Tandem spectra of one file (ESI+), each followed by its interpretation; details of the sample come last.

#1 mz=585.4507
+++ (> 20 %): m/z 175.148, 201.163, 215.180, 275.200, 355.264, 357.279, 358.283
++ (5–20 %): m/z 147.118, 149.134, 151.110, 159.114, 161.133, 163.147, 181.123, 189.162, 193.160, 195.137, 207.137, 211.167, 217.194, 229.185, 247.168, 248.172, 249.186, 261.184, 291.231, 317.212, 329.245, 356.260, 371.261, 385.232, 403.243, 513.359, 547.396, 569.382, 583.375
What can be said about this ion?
Unknown. RT = 311 s

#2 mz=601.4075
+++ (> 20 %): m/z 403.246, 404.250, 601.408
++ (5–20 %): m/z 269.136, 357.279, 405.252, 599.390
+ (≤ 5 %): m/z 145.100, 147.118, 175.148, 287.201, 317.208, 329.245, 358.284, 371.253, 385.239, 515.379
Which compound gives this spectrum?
Ion formula probably C34H58NaO7+. This ion alone may not settle the call. RT = 311 s.
Peak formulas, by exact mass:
m/z 175.148 C13H19+
m/z 269.136 C12H22NaO5+
m/z 317.208 C18H30NaO3+
m/z 329.245 C20H34NaO2+
m/z 357.279 C24H37O2+
m/z 403.246 C22H36NaO5+ (C12H22O2 lost)
m/z 601.408 precursor

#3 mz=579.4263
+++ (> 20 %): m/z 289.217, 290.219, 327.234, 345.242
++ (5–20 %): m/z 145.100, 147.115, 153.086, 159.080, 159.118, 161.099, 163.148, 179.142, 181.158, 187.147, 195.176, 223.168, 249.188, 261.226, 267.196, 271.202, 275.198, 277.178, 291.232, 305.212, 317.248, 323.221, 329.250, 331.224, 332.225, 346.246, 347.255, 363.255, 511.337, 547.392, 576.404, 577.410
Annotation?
Ion formula probably C34H59O7+. RT = 311 s

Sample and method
Instrument: maXis
Material: synthetic acyl ester mixture with fatty acid C22:3
Run type: standard
Method: LC-MS/MS, maXis Q-ToF, positive mode
Project: Synthetic mixtures of acyl esters
Tags: acyl esters, lipid
